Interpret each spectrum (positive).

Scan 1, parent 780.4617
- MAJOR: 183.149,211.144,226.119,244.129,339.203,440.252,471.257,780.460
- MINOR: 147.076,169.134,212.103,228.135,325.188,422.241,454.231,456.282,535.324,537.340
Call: Best ion formula, uncertain: C36H62N9O10+. Another ion of the same compound would help confirm this. (p = 0.76). Eluted at 4.1 min.

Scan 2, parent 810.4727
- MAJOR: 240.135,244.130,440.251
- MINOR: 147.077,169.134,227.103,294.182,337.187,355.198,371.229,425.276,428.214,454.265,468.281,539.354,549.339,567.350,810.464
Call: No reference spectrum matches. No formula scored well. Fragments with one fitting formula: 169.134 C9H17N2O+, 147.077 C5H11N2O3+. Eluted at 4.1 min.

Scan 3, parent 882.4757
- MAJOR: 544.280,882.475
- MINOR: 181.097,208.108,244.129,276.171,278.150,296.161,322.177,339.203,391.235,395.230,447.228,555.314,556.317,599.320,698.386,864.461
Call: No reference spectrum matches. No formula scored well. Eluted at 4.1 min.

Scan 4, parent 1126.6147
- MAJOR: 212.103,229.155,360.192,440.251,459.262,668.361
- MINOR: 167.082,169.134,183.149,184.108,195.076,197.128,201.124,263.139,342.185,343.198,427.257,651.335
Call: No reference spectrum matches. No formula scored well. Fragments with one fitting formula: 169.134 C9H17N2O+, 167.082 C8H11N2O2+. Eluted at 4.1 min.

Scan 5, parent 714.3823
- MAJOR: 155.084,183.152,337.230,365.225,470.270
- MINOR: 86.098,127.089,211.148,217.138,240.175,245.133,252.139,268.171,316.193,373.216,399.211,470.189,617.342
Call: C35H52N7O9+; most likely C35H51N7O9 as [M+H]+. No structure assigned. This scan alone may not settle the call. (p = 0.89). Eluted at 4.1 min.
Ranked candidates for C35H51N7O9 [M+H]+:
  CCC(C)C(NC(=O)C1CCCN1C(=O)CNC(=O)C1CCCN1C(=O)C(Cc1ccccc1)NC(=O)C1CCCN1)C(=O)NC(CO)C(=O)O (in silico), p=11%
  other, p=89%

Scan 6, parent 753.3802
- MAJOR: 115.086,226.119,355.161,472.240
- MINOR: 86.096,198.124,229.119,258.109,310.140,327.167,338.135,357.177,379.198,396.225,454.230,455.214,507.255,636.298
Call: Peaks explained: 636.298 C28H42N7O10+, 226.119 C10H16N3O3+, 115.086 C5H11N2O+. C33H53N8O12+; most likely C33H52N8O12 as [M+H]+. No structure assigned. (p = 0.87). Eluted at 4.1 min.

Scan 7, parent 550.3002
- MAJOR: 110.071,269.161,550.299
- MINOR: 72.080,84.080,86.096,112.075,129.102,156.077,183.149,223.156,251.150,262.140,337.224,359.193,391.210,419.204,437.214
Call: Assigned ions: 391.210 C18H27N6O4+, 269.161 C12H21N4O3+, 110.071 C5H8N3+. C25H40N7O7+; most likely C25H39N7O7 as [M+H]+. No structure assigned. (p = 0.84). Eluted at 4.1 min.

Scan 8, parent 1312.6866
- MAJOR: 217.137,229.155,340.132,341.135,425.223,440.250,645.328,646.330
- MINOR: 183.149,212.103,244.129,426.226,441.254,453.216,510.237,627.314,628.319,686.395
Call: Assigned ions: 229.155 C11H21N2O3+, 217.137 C10H21N2OS+, 183.149 C10H19N2O+. Best ion formula, uncertain: C67H98N11O12S2+. (p = 0.53). Eluted at 4.1 min.

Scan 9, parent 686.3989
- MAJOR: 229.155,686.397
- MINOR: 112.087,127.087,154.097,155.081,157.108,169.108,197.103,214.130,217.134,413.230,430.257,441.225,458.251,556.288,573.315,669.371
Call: Fragments: 229.155 C11H21N2O3+, 197.103 C8H13N4O2+. [M+H]+ of C33H51N9O7; a weak lead is CCC(C)C(NC(=O)C1CCCN1C(=O)C(Cc1ccccc1)NC(=O)C1CCCN1C(=O)CNC(=O)C(N)CCCNC(=N)N)C(=O)O or something close to it. (p = 0.69). Eluted at 4.2 min.
Ranked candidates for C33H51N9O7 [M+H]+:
  CCC(C)C(NC(=O)C1CCCN1C(=O)C(Cc1ccccc1)NC(=O)C1CCCN1C(=O)CNC(=O)C(N)CCCNC(=N)N)C(=O)O, p=69%
  other, p=31%

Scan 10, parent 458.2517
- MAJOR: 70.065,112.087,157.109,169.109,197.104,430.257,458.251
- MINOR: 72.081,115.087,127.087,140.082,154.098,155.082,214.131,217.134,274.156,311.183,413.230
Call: Fragment formulas: 430.257 C21H32N7O3+, 169.109 C7H13N4O+, 70.065 C4H8N+. Best ion formula, uncertain: C22H32N7O4+. (p = 0.80). Eluted at 4.2 min.
Ranked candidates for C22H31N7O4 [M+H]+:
  N=C(N)NCCCC1NC(=O)CNC(=O)C2CCCN2C(=O)C(Cc2ccccc2)NC1=O (in silico), p=8%
  N=C(N)NCCCC1NC(=O)C(Cc2ccccc2)NC(=O)C2CCCN2C(=O)CNC1=O (in silico), p=4%
  other, p=88%

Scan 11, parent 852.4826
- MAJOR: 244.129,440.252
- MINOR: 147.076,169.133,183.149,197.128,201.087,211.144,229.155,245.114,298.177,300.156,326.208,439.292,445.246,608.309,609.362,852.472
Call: Best ion formula, uncertain: C39H66N9O12+. This scan alone may not settle the call. (p = 0.73). Eluted at 4.2 min.

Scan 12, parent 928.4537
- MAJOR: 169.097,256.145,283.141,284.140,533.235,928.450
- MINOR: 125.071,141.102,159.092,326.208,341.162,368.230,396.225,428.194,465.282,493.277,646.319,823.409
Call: Fragments: 284.140 C16H18N3O2+, 256.145 C15H18N3O+, 169.097 C8H13N2O2+. Best ion formula, uncertain: C42H62N11O13+. (p = 0.59). Eluted at 4.2 min.

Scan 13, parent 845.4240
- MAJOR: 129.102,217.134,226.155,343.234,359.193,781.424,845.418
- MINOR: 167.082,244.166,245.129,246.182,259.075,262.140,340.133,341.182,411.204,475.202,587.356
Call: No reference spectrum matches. No formula scored well. Fragments with one fitting formula: 167.082 C8H11N2O2+, 129.102 C6H13N2O+. Eluted at 4.2 min.

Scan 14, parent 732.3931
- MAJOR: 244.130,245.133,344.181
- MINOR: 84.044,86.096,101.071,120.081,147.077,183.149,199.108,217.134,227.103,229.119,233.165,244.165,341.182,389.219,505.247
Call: [M+Na]+ of C33H55N7O10; a weak lead is CC(C)CC(NC(=O)C(NC(=O)C1CCCN1C(=O)C(N)CCC(=O)O)C(C)C)C(=O)NCC(=O)N1CCCC1C(=O)NC(C(=O)O)C(C)C or something close to it. Another ion of the same compound would help confirm this. (p = 0.52). Eluted at 4.2 min.

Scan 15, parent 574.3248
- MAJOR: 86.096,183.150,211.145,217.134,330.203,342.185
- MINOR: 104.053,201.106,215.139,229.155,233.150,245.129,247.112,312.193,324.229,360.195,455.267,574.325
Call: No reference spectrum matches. No formula scored well. Fragments with one fitting formula: 86.096 C5H12N+. Often a marker: 86.096 (leucine or isoleucine immonium); isomers are possible. Eluted at 4.2 min.

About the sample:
Source: Escherichia coli
Acquired on: Orbitrap ID-X
Sample: method: Orbitrap ID-X LC-MS/MS; medium: LB; extract: XAD resin
Data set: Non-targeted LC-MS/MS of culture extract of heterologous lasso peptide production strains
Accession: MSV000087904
